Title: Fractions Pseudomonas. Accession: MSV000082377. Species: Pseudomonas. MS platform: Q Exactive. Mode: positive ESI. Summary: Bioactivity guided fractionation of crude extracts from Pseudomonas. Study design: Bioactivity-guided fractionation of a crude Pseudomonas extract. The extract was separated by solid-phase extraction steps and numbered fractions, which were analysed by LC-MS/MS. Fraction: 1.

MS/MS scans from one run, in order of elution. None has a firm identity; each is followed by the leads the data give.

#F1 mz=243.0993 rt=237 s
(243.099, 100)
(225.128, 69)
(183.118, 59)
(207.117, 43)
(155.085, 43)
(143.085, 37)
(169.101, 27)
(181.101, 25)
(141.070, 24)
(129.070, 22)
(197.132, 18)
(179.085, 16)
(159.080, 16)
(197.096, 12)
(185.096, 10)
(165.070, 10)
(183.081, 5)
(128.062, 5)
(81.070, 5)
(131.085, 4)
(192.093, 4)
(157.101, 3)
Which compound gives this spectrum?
Small ions: 143.085 C11H11+, 141.070 C11H9+, 131.085 C10H11+, 129.070 C10H9+, 81.070 C6H9+. Formula: undetermined. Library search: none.

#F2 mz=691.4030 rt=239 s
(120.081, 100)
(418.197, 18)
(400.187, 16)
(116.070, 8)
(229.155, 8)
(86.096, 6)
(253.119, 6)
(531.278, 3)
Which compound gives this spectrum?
Small ions: 120.081 C8H10N+, 116.070 C5H10NO2+, 86.096 C5H12N+. Commonly read as 120.081 (phenylalanine immonium), though other structures fit. Formula: undetermined. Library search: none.

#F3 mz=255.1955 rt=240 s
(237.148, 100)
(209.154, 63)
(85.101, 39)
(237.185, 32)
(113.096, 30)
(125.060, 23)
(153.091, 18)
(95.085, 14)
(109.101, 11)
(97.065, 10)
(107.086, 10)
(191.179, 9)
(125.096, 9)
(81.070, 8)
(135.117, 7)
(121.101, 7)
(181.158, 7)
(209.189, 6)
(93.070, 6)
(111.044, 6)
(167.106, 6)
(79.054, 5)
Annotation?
Composition C15H27O3+; not identified further.
Peaks: m/z 79.054 C6H7+; m/z 81.070 C6H9+; m/z 85.101 C6H13+; m/z 93.070 C7H9+; m/z 95.085 C7H11+; m/z 97.065 C6H9O+; m/z 107.086 C8H11+; m/z 109.101 C8H13+; m/z 111.044 C6H7O2+; m/z 113.096 C7H13O+; m/z 121.101 C9H13+; m/z 125.060 C7H9O2+; m/z 125.096 C8H13O+; m/z 135.117 C10H15+; m/z 153.091 C9H13O2+; m/z 167.106 C10H15O2+ loss of C5H12O; m/z 181.158 C12H21O+ loss of C3H6O2; m/z 191.179 C14H23+ loss of CH2O2 + H2O; m/z 209.154 C13H21O2+ loss of C2H6O; m/z 209.189 C14H25O+ loss of CH2O2; m/z 237.185 C15H25O2+ loss of H2O

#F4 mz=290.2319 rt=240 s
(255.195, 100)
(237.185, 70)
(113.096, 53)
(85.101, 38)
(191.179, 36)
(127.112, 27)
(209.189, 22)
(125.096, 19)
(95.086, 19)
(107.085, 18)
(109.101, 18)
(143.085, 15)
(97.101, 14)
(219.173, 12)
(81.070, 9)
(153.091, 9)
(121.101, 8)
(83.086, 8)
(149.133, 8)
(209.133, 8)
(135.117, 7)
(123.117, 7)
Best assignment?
Best ion formula, uncertain: C15H32NO4+.
Peaks: m/z 81.070 C6H9+; m/z 83.086 C6H11+; m/z 85.101 C6H13+; m/z 95.086 C7H11+; m/z 97.101 C7H13+; m/z 107.085 C8H11+; m/z 109.101 C8H13+; m/z 113.096 C7H13O+; m/z 121.101 C9H13+; m/z 123.117 C9H15+; m/z 125.096 C8H13O+; m/z 127.112 C8H15O+; m/z 135.117 C10H15+; m/z 143.085 C11H11+; m/z 149.133 C11H17+; m/z 153.091 C9H13O2+; m/z 191.179 C14H23+ loss of CH9NO4; m/z 209.189 C14H25O+ loss of CH7NO3; m/z 219.173 C15H23O+ loss of H9NO3; m/z 237.185 C15H25O2+ loss of 2 H2O + NH3; m/z 255.195 C15H27O3+ loss of H2O + NH3

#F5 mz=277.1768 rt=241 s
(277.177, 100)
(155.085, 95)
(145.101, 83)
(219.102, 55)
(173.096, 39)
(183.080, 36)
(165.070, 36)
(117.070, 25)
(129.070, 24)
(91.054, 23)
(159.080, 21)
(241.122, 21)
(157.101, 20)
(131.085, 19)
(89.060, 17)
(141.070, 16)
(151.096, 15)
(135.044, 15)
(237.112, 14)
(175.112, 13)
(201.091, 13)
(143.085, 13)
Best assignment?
Composition C15H26NaO3+; not identified further. Another ion of the same compound would help confirm this.

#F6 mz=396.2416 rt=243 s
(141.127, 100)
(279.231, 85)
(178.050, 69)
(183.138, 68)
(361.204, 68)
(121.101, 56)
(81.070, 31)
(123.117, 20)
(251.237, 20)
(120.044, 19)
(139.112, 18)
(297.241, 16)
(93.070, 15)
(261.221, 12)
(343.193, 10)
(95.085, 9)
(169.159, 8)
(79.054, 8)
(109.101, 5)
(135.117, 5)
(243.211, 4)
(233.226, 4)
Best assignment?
Mass differences fit H2O + NH3 to 361.204. Small ions: 169.159 C11H21O+, 141.127 C9H17O+, 139.112 C9H15O+, 135.117 C10H15+, 123.117 C9H15+, 121.101 C9H13+, 109.101 C8H13+, 95.085 C7H11+, 93.070 C7H9+, 81.070 C6H9+, 79.054 C6H7+. Formula candidates: C18H38NO6S+ (score 0.42, explains 88%). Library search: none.

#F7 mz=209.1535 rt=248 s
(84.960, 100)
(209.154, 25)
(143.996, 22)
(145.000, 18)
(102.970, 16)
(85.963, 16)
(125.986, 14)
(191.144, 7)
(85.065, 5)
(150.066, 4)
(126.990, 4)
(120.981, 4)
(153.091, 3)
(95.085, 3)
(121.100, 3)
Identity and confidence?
Best ion formula, uncertain: C13H21O2+. A better scan would help confirm this. Some main peaks are unassigned, so the spectrum may be mixed.

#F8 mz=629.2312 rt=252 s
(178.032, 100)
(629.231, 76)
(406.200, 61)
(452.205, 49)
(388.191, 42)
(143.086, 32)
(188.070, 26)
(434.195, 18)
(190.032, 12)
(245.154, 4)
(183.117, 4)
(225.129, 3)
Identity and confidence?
Small ions: 143.086 C11H11+. Formula candidates: C29H38N2NaO12+ (score 0.14, explains 89%). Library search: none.

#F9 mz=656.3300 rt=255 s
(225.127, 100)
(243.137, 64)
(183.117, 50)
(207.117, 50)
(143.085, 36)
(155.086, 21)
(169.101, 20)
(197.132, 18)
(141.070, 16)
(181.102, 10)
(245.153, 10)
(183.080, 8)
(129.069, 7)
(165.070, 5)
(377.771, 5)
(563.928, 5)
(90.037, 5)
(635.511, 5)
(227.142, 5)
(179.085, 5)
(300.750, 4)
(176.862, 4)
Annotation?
Small ions: 169.101 C13H13+, 165.070 C13H9+, 155.086 C12H11+, 143.085 C11H11+, 141.070 C11H9+, 129.069 C10H9+. Formula candidates: C32H50NO13+ (score 0.11, explains 87%). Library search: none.

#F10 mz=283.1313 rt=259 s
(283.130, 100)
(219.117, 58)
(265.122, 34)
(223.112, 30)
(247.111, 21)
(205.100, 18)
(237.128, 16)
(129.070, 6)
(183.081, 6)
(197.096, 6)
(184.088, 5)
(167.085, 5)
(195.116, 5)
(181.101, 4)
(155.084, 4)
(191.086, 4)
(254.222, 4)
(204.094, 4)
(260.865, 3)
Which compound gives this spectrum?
Best ion formula, uncertain: C16H20NaO3+. Another ion of the same compound would help confirm this.

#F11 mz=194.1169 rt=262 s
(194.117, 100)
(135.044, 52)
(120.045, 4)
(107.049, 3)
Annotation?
Best ion formula, uncertain: C11H16NO2+.
Peaks: m/z 107.049 C7H7O+ loss of C4H9NO; m/z 120.045 C7H6NO+ loss of C4H10O; m/z 135.044 C8H7O2+ loss of C3H9N; m/z 194.117 C11H16NO2+ (precursor)

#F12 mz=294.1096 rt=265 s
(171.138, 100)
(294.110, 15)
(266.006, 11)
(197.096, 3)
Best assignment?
Small ions: 171.138 C10H19O2+. Formula candidates: C11H21NO6P+ (score 0.35, explains 73%). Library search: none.

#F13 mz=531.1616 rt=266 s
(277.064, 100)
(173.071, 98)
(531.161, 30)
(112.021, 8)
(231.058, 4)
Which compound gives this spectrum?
Formula candidates: C26H31N2O6S2+ (score 0.40, explains 100%). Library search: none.

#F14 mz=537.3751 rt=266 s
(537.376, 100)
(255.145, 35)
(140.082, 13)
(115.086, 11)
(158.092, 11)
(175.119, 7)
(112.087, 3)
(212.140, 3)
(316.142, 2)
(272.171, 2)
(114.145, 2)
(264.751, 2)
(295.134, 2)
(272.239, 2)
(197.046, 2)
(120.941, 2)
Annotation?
Small ions: 158.092 C6H12N3O2+, 140.082 C6H10N3O+, 115.086 C5H11N2O+, 112.087 C5H10N3+. Formula: undetermined. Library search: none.

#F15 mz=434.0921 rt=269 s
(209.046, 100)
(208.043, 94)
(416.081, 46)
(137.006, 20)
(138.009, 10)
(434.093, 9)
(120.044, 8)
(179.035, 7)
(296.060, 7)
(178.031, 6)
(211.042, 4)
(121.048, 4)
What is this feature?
Ion C20H21N2O5S2+, likely [M+H]+ of C20H20N2O5S2; structure open. The selected precursor is its M+1 isotope peak.

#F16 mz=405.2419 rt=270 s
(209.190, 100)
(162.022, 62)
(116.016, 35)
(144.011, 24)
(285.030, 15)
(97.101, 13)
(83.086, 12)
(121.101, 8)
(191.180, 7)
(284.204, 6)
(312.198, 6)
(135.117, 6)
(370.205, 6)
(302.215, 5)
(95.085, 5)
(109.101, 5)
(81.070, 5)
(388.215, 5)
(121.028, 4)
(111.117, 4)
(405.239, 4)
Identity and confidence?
Best ion formula, uncertain: C19H37N2O5S+. Class: Carboxylic acids and derivatives.
Peaks: m/z 81.070 C6H9+; m/z 83.086 C6H11+; m/z 95.085 C7H11+; m/z 97.101 C7H13+; m/z 109.101 C8H13+; m/z 111.117 C8H15+; m/z 116.016 C4H6NOS+; m/z 121.028 C7H5O2+; m/z 121.101 C9H13+; m/z 135.117 C10H15+; m/z 144.011 C5H6NO2S+; m/z 162.022 C5H8NO3S+; m/z 191.180 C14H23+; m/z 209.190 C14H25O+; m/z 284.204 C16H30NOS+; m/z 302.215 C16H32NO2S+; m/z 312.198 C17H30NO2S+ loss of C2H7NO3; m/z 370.205 C19H32NO4S+ loss of H2O + NH3; m/z 388.215 C19H34NO5S+ loss of NH3; m/z 405.239 C19H37N2O5S+ (precursor)
Chance of each structure for C19H36N2O5S [M+H]+: CCCCCCCCCCCC(O)CC(=O)NC(CS)C(=O)NCC(=O)O (in silico), p=0.16; other, p=0.84

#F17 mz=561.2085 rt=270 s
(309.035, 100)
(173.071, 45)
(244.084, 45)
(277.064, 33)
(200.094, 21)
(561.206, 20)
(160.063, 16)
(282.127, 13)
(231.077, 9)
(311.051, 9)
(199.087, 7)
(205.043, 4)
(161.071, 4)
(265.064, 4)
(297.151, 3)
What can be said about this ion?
Formula candidates: C27H33N2O11+ (score 0.28, explains 90%). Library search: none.

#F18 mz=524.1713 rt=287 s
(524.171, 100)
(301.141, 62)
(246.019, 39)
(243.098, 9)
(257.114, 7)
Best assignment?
Formula candidates: C26H31NNaO7S+ (score 0.33, explains 86%); C19H30N3O14+ (score 0.30, explains 86%). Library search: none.

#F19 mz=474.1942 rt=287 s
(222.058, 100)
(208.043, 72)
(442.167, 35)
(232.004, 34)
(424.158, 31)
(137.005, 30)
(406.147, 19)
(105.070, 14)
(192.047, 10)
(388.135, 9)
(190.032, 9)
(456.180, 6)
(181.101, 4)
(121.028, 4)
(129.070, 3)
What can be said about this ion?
Mass differences fit CH4O to 442.167. Formula candidates: C25H32NO6S+ (score 0.81, explains 97%). The first would be C25H31NO6S as [M+H]+. Under C25H32NO6S+: fragment formulas: 442.167 C24H28NO5S+, 424.158 C24H26NO4S+, 406.147 C24H24NO3S+, 388.135 C24H22NO2S+, 222.058 C11H12NO2S+, 208.043 C10H10NO2S+, 192.047 C10H10NOS+, 190.032 C10H8NOS+, 137.005 C7H5OS+, 105.070 C8H9+. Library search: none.

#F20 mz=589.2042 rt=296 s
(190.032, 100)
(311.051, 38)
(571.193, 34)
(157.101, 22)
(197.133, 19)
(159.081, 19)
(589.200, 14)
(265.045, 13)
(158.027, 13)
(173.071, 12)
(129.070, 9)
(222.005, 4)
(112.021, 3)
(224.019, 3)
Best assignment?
Best ion formula, uncertain: C29H37N2O7S2+. Another ion of the same compound would help confirm this.
Peaks: m/z 129.070 C10H9+; m/z 157.101 C12H13+; m/z 158.027 C6H8NO2S+; m/z 159.081 C11H11O+; m/z 173.071 C10H9N2O+; m/z 190.032 C10H8NOS+; m/z 197.133 C15H17+; m/z 222.005 C10H8NOS2+; m/z 265.045 C11H9N2O6+; m/z 571.193 C29H35N2O6S2+ loss of H2O; m/z 589.200 C29H37N2O7S2+ (precursor)

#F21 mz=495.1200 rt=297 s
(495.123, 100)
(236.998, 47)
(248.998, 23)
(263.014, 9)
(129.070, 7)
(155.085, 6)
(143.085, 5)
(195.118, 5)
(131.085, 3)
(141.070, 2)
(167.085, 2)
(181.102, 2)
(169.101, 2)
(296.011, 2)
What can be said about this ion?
Small ions: 155.085 C12H11+, 143.085 C11H11+, 131.085 C10H11+, 129.070 C10H9+. Formula candidates: C23H24N2NaO7S+ (score 0.18, explains 100%). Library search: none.

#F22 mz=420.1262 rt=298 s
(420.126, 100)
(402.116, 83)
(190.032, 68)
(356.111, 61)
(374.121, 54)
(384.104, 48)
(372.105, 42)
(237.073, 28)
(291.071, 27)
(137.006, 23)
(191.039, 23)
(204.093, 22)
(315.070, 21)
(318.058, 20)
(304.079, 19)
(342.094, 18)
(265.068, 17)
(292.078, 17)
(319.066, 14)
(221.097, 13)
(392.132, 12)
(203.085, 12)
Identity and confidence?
Best ion formula, uncertain: C24H22NO4S+.
Peaks: m/z 137.006 C7H5OS+; m/z 190.032 C10H8NOS+; m/z 191.039 C10H9NOS+•; m/z 203.085 C16H11+; m/z 204.093 C16H12+•; m/z 221.097 C16H13O+; m/z 237.073 C16H13S+; m/z 265.068 C17H13OS+; m/z 291.071 C18H13NOS+•; m/z 292.078 C18H14NOS+; m/z 304.079 C19H14NOS+; m/z 315.070 C20H13NOS+•; m/z 318.058 C19H12NO2S+; m/z 319.066 C19H13NO2S+•; m/z 342.094 C22H16NOS+ loss of C2H6O3; m/z 356.111 C23H18NOS+ loss of CH2O2 + H2O; m/z 372.105 C23H18NO2S+ loss of CH4O2; m/z 374.121 C23H20NO2S+ loss of CH2O2; m/z 384.104 C24H18NO2S+ loss of 2 H2O; m/z 392.132 C23H22NO3S+ loss of CO; m/z 402.116 C24H20NO3S+ loss of H2O; m/z 420.126 C24H22NO4S+ (precursor)
